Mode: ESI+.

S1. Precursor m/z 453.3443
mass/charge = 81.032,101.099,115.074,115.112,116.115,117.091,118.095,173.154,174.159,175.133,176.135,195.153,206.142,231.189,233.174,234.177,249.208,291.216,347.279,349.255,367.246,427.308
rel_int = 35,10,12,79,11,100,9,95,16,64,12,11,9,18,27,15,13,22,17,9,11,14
ion = C5H5O+,-,C6H11O2+,C7H15O+,-,C6H13O2+,-,C10H21O2+,-,C9H19O3+,-,-,-,-,C12H25O4+,-,C13H29O4+,C15H31O5+,C19H39O5+,C18H37O6+,-,-
Result: Tentative composition C23H49O8+. tR 7.8 min.
Structure candidates for C23H48O8 [M+H]+, most likely first: CCOC(C)COC(C)COC(C)COC(C)COC(C)COC(C)COC(C)CO: 7% | CCOCC(C)OCC(C)OCC(C)OCC(C)OCC(C)OCC(C)OCC(C)O: 7% | not listed: 86%

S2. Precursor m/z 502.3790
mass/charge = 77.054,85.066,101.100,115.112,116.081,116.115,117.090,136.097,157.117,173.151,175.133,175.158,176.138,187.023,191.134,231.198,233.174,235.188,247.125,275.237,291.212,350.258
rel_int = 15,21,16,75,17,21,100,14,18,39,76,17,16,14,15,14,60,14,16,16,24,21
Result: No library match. No formula scored well. tR 8.2 min.

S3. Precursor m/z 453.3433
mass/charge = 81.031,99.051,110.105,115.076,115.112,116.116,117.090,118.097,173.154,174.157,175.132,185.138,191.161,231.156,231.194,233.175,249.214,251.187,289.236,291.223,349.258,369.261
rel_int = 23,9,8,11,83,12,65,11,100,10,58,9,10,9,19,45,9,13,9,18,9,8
ion = -,-,-,C6H11O2+,C7H15O+,-,C6H13O2+,-,C10H21O2+,-,C9H19O3+,-,-,-,C13H27O3+,C12H25O4+,-,C12H27O5+,C16H33O4+,-,C18H37O6+,C21H37O5+ (loss of C2H12O3)
Result: Tentative composition C23H49O8+. tR 7.8 min.
Structure candidates for C23H48O8 [M+H]+, most likely first: CCOC(C)COC(C)COC(C)COC(C)COC(C)COC(C)COC(C)CO: 7% | CCOCC(C)OCC(C)OCC(C)OCC(C)OCC(C)OCC(C)OCC(C)O: 7% | not listed: 86%

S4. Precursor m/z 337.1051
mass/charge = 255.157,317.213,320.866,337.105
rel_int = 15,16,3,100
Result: The ion is C18H18NaO5+. This ion alone may not settle the call. tR 9.0 min.

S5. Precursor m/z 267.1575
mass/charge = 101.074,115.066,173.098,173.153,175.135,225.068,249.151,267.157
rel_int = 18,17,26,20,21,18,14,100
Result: Tentative composition C15H23O4+. This scan alone may not settle the call. tR 9.1 min.

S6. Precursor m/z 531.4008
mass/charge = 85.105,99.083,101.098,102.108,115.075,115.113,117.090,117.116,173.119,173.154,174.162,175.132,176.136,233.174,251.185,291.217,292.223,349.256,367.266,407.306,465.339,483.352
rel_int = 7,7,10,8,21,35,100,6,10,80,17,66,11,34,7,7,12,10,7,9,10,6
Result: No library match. No formula scored well. Small ions: 174.162 C8H20N3O+. tR 8.3 min.

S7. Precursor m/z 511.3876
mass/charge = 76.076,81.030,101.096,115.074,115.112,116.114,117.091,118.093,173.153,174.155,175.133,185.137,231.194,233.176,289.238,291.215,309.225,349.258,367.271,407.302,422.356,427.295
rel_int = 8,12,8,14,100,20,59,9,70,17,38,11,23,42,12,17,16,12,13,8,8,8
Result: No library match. Candidate ion formulas, none certain: C32H51N2O3+, score 0.18. Small ions: 76.076 C3H10NO+. tR 8.2 min.

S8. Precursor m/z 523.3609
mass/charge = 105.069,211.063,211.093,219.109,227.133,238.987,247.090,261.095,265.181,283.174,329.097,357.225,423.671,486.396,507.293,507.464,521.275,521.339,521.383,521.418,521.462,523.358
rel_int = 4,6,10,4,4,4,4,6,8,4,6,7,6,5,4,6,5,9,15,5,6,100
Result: The ion is C28H52NaO7+. This ion alone may not settle the call. tR 7.8 min.

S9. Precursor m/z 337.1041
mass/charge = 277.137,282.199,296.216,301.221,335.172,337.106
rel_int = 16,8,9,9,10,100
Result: The ion is C18H18NaO5+. This ion alone may not settle the call. tR 9.1 min.

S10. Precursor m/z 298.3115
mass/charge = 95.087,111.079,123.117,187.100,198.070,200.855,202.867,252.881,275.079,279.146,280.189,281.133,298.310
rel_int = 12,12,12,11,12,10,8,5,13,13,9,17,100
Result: Tentative composition C19H40NO+. This scan alone may not settle the call. tR 8.3 min.

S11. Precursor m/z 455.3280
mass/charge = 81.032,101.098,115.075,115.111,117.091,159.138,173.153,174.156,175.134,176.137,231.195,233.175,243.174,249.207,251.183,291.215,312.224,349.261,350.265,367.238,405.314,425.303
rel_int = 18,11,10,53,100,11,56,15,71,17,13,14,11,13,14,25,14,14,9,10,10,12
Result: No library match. No formula scored well. Small ions: 101.098 C6H13O+. tR 7.8 min.

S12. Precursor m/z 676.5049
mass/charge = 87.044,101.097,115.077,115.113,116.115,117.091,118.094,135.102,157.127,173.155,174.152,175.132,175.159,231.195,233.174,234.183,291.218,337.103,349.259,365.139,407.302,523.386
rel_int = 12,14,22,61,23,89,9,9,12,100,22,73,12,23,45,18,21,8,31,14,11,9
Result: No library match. Candidate ion formulas, none certain: C40H71NO5P+, score 0.08. Small ions: 115.077 C6H11O2+, 87.044 C4H7O2+. tR 9.2 min.

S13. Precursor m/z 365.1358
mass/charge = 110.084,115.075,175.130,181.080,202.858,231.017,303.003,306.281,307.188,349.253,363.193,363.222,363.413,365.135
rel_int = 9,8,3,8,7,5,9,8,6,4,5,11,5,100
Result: Tentative composition C20H22NaO5+. This ion alone may not settle the call. tR 9.5 min.

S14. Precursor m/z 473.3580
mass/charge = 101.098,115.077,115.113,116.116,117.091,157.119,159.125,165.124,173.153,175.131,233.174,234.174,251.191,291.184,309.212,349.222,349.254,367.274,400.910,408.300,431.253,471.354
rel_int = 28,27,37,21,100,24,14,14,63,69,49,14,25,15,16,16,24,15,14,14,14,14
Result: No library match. No formula scored well. Small ions: 115.113 C7H15O+, 101.098 C6H13O+. tR 8.0 min.

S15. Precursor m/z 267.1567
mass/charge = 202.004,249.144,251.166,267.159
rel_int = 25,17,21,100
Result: The ion is C13H24NaO4+. This scan alone may not settle the call. tR 8.8 min.

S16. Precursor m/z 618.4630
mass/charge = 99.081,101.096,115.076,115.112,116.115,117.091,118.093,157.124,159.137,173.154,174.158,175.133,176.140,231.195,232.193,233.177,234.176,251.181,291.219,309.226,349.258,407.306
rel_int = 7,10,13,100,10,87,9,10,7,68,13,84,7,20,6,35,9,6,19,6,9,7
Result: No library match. No formula scored well. tR 8.9 min.

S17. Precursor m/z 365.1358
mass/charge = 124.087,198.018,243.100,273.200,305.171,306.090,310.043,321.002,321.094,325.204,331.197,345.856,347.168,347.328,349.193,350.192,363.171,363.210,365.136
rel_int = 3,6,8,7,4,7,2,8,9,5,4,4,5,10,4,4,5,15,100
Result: Tentative composition C20H22NaO5+. This ion alone may not settle the call. tR 9.4 min.

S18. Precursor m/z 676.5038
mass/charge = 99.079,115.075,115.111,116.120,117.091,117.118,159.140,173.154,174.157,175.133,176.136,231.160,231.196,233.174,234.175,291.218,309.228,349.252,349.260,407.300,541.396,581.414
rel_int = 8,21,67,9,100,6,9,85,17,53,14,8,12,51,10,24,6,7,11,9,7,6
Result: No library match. No formula scored well. Small ions: 159.140 C9H19O2+, 116.120 C5H14N3+. tR 9.2 min.

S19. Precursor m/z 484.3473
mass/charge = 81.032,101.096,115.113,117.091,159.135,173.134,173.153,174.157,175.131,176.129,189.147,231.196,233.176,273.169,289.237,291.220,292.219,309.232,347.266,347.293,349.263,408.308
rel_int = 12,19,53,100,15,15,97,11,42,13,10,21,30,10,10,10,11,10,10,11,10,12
ion = C5H5O+,C6H13O+,C7H15O+,C6H13O2+,-,C13H17+,C10H21O2+,-,C9H19O3+,C8H18NO3+,C10H21O3+,C13H27O3+,C12H25O4+,-,C16H33O4+,C15H31O5+,-,-,-,-,-,-
Result: C23H50NO9+; most likely C23H46O9 as [M+NH4]+. No structure assigned. tR 8.0 min.

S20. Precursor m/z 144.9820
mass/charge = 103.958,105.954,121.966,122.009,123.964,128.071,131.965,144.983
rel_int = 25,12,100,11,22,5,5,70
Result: Reads as inorganic or metal-containing ion. tR 10.0 min.

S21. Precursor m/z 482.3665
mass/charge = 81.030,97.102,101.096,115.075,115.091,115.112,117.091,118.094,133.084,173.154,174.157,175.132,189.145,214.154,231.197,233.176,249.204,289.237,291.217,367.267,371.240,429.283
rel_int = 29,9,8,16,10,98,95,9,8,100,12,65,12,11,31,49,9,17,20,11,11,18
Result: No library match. No formula scored well. Small ions: 97.102 C7H13+. tR 8.0 min.

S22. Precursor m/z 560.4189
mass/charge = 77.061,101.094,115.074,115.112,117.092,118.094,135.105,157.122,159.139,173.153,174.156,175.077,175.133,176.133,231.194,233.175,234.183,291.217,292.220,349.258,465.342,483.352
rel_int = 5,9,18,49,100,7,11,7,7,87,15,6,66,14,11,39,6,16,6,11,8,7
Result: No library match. Candidate ion formulas, none certain: C30H58NO8+, score 0.16. Small ions: 77.061 C3H9O2+. tR 8.5 min.

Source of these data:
Species named by the depositors: Homo sapiens
Acquired on: maXis
Preparation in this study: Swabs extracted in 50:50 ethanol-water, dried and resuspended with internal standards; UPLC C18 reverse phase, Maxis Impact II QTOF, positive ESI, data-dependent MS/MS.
Time: Week 11
Material: shirt swab
Method: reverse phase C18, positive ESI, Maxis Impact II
Project: Lululemon clothes study
Accession: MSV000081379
